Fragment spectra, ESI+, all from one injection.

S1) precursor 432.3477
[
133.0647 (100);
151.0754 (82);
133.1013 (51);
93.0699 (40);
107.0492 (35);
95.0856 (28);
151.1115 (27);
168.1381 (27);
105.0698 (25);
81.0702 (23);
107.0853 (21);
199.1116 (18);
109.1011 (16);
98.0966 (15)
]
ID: [M+H]+ of C27H45NO3; a weak lead is CCCCCCCCC=CCCCCCCCC(=O)NC(CO)Cc1ccc(O)cc1 or something close to it. Confidence 0.50. Retention time: 11.7 min.
Structure candidates for C27H45NO3 [M+H]+, most likely first: CCCCCCCCC=CCCCCCCCC(=O)NC(CO)Cc1ccc(O)cc1, p=12% | none of these, p=88%

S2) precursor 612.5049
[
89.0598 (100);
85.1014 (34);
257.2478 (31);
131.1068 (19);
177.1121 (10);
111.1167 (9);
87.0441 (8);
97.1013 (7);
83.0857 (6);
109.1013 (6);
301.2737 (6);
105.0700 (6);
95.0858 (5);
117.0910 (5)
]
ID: [M+NH4]+ of C32H66O9; a weak lead is CCCCCCCCCCCCCCCCOCCOCCOCCOCCOCCOCCOCCOCCO or something close to it. Likely class: Organooxygen compounds. Confidence 0.52. Retention time: 11.6 min.

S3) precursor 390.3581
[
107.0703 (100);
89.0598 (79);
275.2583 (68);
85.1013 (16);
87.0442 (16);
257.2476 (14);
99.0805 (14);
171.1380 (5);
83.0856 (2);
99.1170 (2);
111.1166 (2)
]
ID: Likely formula C22H44O4 ([M+NH4]+, ion C22H48NO4+). Confidence 0.86. Retention time: 11.5 min.

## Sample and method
Source given for the study: environmental samples
Instrument: Q Exactive
Preparation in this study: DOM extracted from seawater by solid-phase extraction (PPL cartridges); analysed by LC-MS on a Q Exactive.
Sample metadata: extract: solid-phase extraction (PPL); method: Q Exactive LC-MS; material: coral reef seawater dissolved organic matter; setting: coral reef
Project: DOM - Curacao Coral Reef
Repository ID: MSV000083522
